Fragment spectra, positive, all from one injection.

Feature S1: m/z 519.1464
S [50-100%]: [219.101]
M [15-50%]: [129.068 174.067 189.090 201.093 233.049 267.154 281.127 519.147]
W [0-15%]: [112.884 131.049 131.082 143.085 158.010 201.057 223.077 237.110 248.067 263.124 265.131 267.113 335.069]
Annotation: By mass alone: 143.085 C11H11+. Retention time: 3.1 min.

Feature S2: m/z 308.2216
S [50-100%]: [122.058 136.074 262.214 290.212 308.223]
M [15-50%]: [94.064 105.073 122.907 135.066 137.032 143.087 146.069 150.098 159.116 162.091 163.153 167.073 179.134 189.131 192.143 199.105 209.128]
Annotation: Neutral losses: H2O to 290.212. Ion C18H30NO3+, likely [M+H]+ of C18H29NO3; structure open. Some main peaks are unassigned, so the spectrum may be mixed. Retention time: 3.9 min.

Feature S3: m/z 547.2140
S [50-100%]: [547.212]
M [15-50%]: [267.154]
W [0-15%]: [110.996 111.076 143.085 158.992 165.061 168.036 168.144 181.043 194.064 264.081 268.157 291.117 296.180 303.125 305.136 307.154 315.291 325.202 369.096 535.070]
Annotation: Best ion formula, uncertain: C26H36NaO11+. This ion alone may not settle the call. Retention time: 3.3 min.

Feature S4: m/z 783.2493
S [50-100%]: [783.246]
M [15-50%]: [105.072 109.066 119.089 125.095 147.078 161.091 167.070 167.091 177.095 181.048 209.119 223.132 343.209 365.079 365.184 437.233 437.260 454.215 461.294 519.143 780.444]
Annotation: Best ion formula, uncertain: C37H44NaO17+. This ion alone may not settle the call. Retention time: 3.8 min.

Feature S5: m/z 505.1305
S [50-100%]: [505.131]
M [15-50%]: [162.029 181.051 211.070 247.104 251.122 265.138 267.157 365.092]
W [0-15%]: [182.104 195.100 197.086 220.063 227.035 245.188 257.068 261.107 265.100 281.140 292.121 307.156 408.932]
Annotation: Best ion formula, uncertain: C22H26NaO12+. This scan alone may not settle the call. Retention time: 3.2 min.

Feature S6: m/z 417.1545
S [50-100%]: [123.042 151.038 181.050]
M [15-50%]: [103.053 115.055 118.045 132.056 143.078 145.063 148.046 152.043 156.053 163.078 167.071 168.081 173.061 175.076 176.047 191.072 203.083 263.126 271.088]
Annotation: Best ion formula, uncertain: C22H25O8+. This scan alone may not settle the call. Some main peaks are unassigned, so the spectrum may be mixed. Retention time: 4.0 min.

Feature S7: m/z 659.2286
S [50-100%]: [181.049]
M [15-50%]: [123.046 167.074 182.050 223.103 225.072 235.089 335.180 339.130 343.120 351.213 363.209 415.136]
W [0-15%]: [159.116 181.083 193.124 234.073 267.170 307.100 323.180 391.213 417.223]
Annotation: By mass alone: 159.116 C12H15+. Retention time: 3.9 min.

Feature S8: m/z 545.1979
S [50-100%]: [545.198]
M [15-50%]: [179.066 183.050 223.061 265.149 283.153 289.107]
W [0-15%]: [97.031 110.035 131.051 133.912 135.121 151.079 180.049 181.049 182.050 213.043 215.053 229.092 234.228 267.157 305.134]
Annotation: Best ion formula, uncertain: C26H34NaO11+. This scan alone may not settle the call. Retention time: 3.1 min.

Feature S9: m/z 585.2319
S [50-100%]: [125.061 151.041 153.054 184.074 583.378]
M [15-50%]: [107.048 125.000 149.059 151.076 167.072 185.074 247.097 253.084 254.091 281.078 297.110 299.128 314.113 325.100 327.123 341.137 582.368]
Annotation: By mass alone: 151.076 C9H11O2+, 125.061 C7H9O2+. Retention time: 4.0 min.

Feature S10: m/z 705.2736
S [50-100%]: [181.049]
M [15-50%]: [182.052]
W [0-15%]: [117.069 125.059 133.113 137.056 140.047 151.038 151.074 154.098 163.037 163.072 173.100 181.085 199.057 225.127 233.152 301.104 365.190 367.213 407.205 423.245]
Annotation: Ion C35H45O15+, likely [M+H]+ of C35H44O15; structure open. Class: Lignan glycosides. This scan alone may not settle the call. Retention time: 3.7 min.
Ranked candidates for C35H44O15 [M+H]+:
- 0.15 COc1cc(CC(CO)C(CO)Cc2ccc(OC3OC(COC(=O)c4cc(OC)c(O)c(OC)c4)C(O)C(O)C3O)c(OC)c2)ccc1O (in silico)
- 0.85 not listed

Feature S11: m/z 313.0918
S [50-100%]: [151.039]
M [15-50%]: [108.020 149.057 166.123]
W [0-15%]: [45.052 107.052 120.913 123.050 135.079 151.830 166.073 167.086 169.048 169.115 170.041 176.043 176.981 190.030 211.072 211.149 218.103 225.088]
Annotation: Neutral losses: C6H10O5 to 151.039. Retention time: 3.3 min.

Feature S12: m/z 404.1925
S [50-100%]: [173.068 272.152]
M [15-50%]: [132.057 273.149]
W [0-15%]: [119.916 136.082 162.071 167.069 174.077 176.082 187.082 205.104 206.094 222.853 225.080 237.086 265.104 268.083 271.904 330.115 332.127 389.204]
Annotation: Neutral losses: C5H8O4 to 272.152. Ion C19H26N5O5+, likely [M+H]+ of C19H25N5O5; structure open. This scan alone may not settle the call. Retention time: 3.4 min.
Ranked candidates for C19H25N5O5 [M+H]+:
- 0.19 CCCCCC(=O)Cc1cnc2c3ncn(C4OC(CO)C(O)C4O)c3ncn12 (in silico)
- 0.81 not listed

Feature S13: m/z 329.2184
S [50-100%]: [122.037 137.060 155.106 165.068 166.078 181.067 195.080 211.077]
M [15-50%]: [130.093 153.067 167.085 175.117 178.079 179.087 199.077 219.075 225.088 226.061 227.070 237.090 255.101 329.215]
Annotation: Best ion formula, uncertain: C15H29N4O4+. The call may need more than this one scan. Some main peaks are unassigned, so the spectrum may be mixed. Retention time: 3.2 min.

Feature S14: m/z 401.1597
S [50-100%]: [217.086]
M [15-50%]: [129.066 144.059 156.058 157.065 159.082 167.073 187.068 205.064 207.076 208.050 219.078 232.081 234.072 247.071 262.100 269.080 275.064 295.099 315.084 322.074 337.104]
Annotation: Best ion formula, uncertain: C22H25O7+. This scan alone may not settle the call. Retention time: 3.9 min.

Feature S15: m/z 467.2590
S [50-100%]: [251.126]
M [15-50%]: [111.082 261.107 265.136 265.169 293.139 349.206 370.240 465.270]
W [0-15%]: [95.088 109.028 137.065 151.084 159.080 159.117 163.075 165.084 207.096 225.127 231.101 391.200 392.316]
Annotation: By mass alone: 159.117 C12H15+. Retention time: 4.1 min.

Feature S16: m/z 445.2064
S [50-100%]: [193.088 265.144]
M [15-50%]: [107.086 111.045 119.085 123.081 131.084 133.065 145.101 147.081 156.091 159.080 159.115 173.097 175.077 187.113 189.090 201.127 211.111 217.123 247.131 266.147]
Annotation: Neutral losses: C6H12O6 to 265.144. Tentatively dihydrophaseic acid 4-O-glucoside, CC(C=CC1(O)C2(C)COC1(C)CC(OC1OC(CO)C(O)C(O)C1O)C2)=CC(=O)O or a related isomer (C21H32O10, [M+H]+). Class: Prenol lipids. Retention time: 2.8 min.
Ranked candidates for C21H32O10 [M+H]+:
- 0.67 dihydrophaseic acid 4-O-glucoside, CC(C=CC1(O)C2(C)COC1(C)CC(OC1OC(CO)C(O)C(O)C1O)C2)=CC(=O)O
- 0.33 not listed

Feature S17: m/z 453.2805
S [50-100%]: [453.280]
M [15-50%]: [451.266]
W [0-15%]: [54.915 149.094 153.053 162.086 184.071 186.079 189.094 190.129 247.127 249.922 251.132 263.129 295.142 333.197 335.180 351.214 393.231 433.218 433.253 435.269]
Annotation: Neutral losses: H2O to 435.269. Retention time: 3.7 min.

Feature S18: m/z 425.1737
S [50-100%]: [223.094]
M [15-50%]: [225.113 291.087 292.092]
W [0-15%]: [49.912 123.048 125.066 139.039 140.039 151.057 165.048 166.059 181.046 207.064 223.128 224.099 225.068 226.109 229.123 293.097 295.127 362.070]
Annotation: Unassigned. Retention time: 2.6 min.

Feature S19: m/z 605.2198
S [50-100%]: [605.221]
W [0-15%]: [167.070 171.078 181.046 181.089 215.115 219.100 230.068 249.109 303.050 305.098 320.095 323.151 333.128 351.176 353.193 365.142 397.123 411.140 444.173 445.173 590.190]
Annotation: Best ion formula, uncertain: C28H38NaO13+. Retention time: 3.1 min.

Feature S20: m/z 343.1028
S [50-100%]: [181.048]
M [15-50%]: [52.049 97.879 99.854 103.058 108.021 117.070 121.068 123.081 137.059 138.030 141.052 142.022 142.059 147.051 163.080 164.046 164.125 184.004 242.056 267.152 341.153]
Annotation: Best ion formula, uncertain: C15H19O9+. This scan alone may not settle the call. Some main peaks are unassigned, so the spectrum may be mixed. Retention time: 3.5 min.

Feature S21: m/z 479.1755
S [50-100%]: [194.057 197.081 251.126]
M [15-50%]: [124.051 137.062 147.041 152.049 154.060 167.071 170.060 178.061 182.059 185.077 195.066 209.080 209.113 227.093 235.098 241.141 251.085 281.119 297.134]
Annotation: Composition C20H31O13+; not identified further. Retention time: 2.8 min.

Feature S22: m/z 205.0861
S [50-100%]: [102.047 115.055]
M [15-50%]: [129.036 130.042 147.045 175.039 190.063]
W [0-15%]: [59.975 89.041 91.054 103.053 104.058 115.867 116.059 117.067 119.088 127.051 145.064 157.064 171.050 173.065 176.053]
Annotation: Neutral losses: C2H4O2 to 145.064. Ion C12H13O3+, likely [M+H]+ of C12H12O3; structure open. Retention time: 3.4 min.

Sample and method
Source given for the study: Homo sapiens
Acquired on: maXis
Preparation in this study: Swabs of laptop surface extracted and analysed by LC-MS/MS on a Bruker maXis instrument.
Study design: Swab samples were collected from a laptop surface and analysed by LC-MS/MS to profile surface chemistry.
Sample metadata: material: laptop surface swab; setting: laptop surface
Title: laptop v3
Keywords: Laptop
